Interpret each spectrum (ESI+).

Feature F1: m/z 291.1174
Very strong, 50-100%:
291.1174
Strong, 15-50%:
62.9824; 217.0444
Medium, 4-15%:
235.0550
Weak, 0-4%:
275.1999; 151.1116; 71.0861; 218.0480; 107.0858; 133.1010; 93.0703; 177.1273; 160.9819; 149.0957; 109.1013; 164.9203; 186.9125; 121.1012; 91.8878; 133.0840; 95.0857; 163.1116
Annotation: Neutral losses: C4H8 to 235.0550. Low-mass fragments fit 163.1116 C11H15O+, 151.1116 C10H15O+, 121.1012 C9H13+, 109.1013 C8H13+, 107.0858 C8H11+, 95.0857 C7H11+, 93.0703 C7H9+, 71.0861 C5H11+. Eluted at 4.5 min.

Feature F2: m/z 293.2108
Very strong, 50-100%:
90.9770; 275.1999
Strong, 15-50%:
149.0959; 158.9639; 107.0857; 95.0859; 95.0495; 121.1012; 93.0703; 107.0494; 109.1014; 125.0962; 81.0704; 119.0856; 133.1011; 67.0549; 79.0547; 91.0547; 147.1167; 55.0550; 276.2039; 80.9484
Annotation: The ion is C18H29O3+. Eluted at 4.5 min.
Assigned peaks: 55.0550 = C4H7+; 67.0549 = C5H7+; 79.0547 = C6H7+; 81.0704 = C6H9+; 91.0547 = C7H7+; 93.0703 = C7H9+; 95.0495 = C6H7O+; 95.0859 = C7H11+; 107.0494 = C7H7O+; 107.0857 = C8H11+; 109.1014 = C8H13+; 119.0856 = C9H11+; 121.1012 = C9H13+; 125.0962 = C8H13O+; 133.1011 = C10H13+; 147.1167 = C11H15+; 149.0959 = C10H13O+

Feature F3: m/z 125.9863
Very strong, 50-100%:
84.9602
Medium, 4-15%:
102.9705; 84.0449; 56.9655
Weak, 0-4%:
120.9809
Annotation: Reads as calcium adduct ion (CaC3H4NO2+). Eluted at 4.5 min.

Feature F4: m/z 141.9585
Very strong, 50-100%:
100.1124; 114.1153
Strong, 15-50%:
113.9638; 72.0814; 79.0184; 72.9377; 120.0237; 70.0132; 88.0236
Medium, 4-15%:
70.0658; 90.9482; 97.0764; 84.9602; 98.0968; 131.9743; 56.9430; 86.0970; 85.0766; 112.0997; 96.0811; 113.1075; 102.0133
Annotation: Reads as iron adduct ion (FeC3H4NO2+). A better scan would help confirm this. Eluted at 4.5 min.

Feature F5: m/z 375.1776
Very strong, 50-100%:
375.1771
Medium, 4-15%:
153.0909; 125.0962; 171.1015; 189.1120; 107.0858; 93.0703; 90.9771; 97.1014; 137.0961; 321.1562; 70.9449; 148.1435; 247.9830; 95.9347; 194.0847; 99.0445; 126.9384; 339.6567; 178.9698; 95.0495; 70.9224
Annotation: Best ion formula, uncertain: C19H28NaO6+. This ion alone may not settle the call. Eluted at 4.5 min.
Assigned peaks: 93.0703 = C7H9+; 95.0495 = C6H7O+; 97.1014 = C7H13+; 99.0445 = C5H7O2+; 107.0858 = C8H11+; 125.0962 = C8H13O+; 137.0961 = C9H13O+; 153.0909 = C9H13O2+; 171.1015 = C9H15O3+; 189.1120 = C9H17O4+; 375.1771 = C19H28NaO6+ (precursor)

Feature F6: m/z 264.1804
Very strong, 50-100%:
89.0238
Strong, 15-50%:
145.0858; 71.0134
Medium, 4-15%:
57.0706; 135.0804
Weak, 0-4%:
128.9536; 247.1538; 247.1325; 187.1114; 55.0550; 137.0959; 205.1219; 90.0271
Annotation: Likely dibutyl (s)-malate, CCCCOC(=O)CC(O)C(=O)OCCCC (C12H22O5, [M+NH4]+). Eluted at 4.5 min.
Possible structures for C12H22O5 [M+NH4]+ (probability): dibutyl (s)-malate, CCCCOC(=O)CC(O)C(=O)OCCCC (0.72); other (0.28)
Assigned peaks: 57.0706 = C4H9+; 71.0134 = C3H3O2+; 89.0238 = C3H5O3+; 135.0804 = C9H11O+; 145.0858 = C7H13O3+

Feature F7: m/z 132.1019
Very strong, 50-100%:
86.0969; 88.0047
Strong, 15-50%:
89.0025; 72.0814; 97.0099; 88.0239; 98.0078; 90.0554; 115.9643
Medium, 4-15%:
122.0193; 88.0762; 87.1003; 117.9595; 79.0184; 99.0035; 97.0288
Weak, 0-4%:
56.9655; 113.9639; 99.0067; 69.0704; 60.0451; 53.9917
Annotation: Ion C6H14NO2+, likely [M+H]+ of C6H13NO2; structure open. Some main peaks are unassigned, so the spectrum may be mixed. Eluted at 4.5 min.

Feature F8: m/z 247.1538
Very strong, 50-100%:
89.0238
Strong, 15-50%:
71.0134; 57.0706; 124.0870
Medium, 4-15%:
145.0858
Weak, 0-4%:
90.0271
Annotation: Tentatively dibutyl (s)-malate, CCCCOC(=O)CC(O)C(=O)OCCCC (C12H22O5, [M+H]+). Eluted at 4.5 min.
Possible structures for C12H22O5 [M+H]+ (probability): dibutyl (s)-malate, CCCCOC(=O)CC(O)C(=O)OCCCC (0.67); other (0.33)
Assigned peaks: 57.0706 = C4H9+; 71.0134 = C3H3O2+; 89.0238 = C3H5O3+; 145.0858 = C7H13O3+

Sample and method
Organism or sample type: Homo sapiens
Instrument: Q Exactive
Study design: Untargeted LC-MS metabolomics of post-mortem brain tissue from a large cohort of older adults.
Material: brain tissue
Dataset: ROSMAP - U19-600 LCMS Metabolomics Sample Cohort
